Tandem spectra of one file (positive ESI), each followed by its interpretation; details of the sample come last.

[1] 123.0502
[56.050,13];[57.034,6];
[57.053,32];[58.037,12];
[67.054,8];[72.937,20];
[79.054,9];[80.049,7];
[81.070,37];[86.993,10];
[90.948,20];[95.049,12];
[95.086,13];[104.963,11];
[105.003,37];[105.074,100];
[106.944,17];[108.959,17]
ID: Formula: undetermined. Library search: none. Eluted at 1.7 min.

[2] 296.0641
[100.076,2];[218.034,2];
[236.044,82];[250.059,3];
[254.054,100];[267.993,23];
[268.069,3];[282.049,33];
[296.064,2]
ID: Losses from the precursor: C2H2O to 254.054, C2H4O2 to 236.044. Formula candidates: C13H11N3NaO4+ 0.12. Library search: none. Eluted at 1.7 min.

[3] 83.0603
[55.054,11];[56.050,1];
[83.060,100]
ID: C4H7N2+; most likely C4H6N2 as [M+H]+. No structure assigned. Eluted at 0.3 min.

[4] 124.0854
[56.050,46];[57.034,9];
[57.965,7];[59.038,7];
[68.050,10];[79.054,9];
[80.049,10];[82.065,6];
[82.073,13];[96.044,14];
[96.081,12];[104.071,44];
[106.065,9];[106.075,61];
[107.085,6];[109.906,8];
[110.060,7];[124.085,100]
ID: Losses from the precursor: H2O to 106.075. Fragments with one fitting formula: 96.081 C6H10N+, 82.065 C5H8N+, 80.049 C5H6N+, 79.054 C6H7+, 68.050 C4H6N+, 56.050 C3H6N+. Formula: undetermined. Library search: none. Eluted at 1.0 min.

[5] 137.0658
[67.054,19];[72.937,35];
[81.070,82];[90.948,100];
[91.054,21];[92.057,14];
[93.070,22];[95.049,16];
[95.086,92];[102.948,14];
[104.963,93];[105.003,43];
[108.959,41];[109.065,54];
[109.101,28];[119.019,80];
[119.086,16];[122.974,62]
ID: Formula: undetermined. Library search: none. Eluted at 1.7 min.

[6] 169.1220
[81.070,75] C6H9+ (C4H8O2 lost);[90.948,43];
[95.086,44] C7H11+ (C3H6O2 lost);[104.963,91];
[107.085,28] C8H11+ (C2H6O2 lost);[108.959,39];
[109.065,47] C7H9O+ (C3H8O lost);[109.101,64] C8H13+ (C2H4O2 lost);
[118.979,38];[122.974,75];
[123.080,51] C8H11O+ (C2H6O lost);[123.117,100] C9H15+ (CH2O2 lost);
[130.982,34];[136.990,56];
[150.969,49];[151.075,33];
[151.112,49] C10H15O+ (H2O lost);[169.122,81] C10H17O2+ precursor
ID: C10H17O2+; most likely C10H16O2 as [M+H]+. No structure assigned. Eluted at 1.0 min.

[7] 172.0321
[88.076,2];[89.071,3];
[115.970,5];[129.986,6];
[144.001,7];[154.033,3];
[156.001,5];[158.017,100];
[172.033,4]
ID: Reads as metal adduct ion. Eluted at 0.3 min.

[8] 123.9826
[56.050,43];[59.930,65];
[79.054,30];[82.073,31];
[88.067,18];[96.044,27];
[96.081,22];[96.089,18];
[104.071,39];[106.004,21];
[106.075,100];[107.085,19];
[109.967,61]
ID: Formula: undetermined. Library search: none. Eluted at 1.7 min.

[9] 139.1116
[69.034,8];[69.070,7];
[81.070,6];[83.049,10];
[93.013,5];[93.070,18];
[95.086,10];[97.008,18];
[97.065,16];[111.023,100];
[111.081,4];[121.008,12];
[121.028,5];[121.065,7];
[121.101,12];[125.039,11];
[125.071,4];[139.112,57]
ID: The ion is C9H15O+. Eluted at 1.6 min.

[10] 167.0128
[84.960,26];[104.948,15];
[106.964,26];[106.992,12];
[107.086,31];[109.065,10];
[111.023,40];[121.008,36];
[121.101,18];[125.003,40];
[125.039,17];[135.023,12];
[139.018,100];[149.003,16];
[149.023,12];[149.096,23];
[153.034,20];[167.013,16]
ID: Likely calcium adduct ion: CaC5H7N2O2+. Eluted at 1.5 min.

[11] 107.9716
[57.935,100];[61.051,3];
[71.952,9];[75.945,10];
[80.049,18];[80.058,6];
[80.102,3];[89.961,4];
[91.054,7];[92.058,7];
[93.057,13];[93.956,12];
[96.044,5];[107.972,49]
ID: Likely nickel adduct ion: NiCH6O2+. Eluted at 1.7 min.

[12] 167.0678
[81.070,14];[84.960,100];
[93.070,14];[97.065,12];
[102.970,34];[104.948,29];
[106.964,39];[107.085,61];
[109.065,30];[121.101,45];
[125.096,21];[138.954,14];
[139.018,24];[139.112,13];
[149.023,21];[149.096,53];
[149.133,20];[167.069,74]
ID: Fragments with one fitting formula: 81.070 C6H9+. Formula: undetermined. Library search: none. Eluted at 1.9 min.

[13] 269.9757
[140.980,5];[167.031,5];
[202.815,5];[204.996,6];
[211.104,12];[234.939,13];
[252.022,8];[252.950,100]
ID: Losses from the precursor: NH3 to 252.950, H2O + NH3 to 234.939. Formula: undetermined. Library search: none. Eluted at 1.9 min.

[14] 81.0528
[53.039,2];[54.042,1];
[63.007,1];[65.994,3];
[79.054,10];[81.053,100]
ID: Ion formula probably C5H6N+. The selected precursor is its M+1 isotope peak. Eluted at 1.3 min.

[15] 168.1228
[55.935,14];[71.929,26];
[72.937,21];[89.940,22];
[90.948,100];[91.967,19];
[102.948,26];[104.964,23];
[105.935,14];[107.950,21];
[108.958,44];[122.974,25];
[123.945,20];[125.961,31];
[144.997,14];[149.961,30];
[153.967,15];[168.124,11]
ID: Reads as inorganic or metal-containing ion. Eluted at 0.2 min.

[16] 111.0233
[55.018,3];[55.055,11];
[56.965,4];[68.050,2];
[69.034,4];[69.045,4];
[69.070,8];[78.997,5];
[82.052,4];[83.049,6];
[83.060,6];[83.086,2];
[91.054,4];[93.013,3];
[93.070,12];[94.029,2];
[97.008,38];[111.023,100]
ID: Losses from the precursor: CH4O to 78.997. Formula: undetermined. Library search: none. Eluted at 1.7 min.

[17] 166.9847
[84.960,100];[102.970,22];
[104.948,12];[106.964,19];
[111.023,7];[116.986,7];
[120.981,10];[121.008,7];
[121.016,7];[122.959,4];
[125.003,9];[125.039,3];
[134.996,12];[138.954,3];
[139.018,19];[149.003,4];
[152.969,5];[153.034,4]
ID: Reads as inorganic or metal-containing ion. Eluted at 1.7 min.

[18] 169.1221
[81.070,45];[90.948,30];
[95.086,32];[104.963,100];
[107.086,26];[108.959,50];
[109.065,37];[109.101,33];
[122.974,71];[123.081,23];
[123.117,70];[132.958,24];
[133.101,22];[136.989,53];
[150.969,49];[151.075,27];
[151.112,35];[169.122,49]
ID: C10H17O2+; most likely C10H16O2 as [M+H]+. No structure assigned. Eluted at 0.3 min.

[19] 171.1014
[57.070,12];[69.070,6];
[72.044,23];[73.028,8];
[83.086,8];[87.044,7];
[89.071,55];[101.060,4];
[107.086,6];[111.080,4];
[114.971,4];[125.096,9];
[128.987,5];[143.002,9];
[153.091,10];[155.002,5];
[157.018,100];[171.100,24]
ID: Ion formula probably C9H15O3+. This ion alone may not settle the call. Eluted at 0.7 min.

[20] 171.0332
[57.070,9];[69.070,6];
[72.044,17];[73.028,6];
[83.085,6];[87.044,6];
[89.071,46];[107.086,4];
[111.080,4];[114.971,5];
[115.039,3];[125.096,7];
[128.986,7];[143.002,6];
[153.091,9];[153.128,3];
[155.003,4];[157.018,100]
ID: Likely calcium adduct ion: CaC6H11O3+. Eluted at 0.2 min.

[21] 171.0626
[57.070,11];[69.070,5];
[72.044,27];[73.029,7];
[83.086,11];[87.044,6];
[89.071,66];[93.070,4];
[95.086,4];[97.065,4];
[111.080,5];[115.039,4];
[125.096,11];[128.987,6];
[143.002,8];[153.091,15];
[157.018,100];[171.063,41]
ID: Ion formula probably C6H12NaO4+. The call may need more than this one scan. Eluted at 1.9 min.

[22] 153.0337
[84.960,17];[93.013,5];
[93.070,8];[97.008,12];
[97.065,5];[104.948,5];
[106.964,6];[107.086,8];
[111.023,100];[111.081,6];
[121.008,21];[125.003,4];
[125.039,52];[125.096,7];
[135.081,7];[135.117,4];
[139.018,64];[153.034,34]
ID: Losses from the precursor: CO to 125.039, CH4O to 121.008, C2H2O to 111.023. Formula candidates: C3H9N2O3S+ 0.13. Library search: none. Eluted at 1.5 min.

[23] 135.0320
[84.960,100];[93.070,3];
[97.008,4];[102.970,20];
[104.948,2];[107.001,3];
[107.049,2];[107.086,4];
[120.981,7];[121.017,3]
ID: Likely calcium adduct ion: CaC3H11O3+. Eluted at 1.7 min.

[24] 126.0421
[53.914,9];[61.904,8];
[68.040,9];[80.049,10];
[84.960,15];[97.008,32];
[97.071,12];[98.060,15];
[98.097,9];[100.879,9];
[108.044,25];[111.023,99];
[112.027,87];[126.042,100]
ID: Fragments with one fitting formula: 80.049 C5H6N+. Formula: undetermined. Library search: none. Eluted at 1.6 min.

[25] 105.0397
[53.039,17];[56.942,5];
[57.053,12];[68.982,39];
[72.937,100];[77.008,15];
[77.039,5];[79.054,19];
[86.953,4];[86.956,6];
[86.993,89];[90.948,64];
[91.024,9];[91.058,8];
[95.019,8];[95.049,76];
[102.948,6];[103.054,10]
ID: Losses from the precursor: C2H4 to 77.008. Formula: undetermined. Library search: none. Eluted at 1.7 min.

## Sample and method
Mass spectrometer: Q Exactive HF
Study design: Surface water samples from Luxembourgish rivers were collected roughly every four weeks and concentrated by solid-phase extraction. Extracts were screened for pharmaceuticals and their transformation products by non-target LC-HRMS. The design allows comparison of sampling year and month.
Material: river surface water
Method: LC-HRMS Q Exactive HF, positive mode
Extract: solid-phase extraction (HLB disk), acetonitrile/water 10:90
Setting: river, Luxembourg monitoring
Data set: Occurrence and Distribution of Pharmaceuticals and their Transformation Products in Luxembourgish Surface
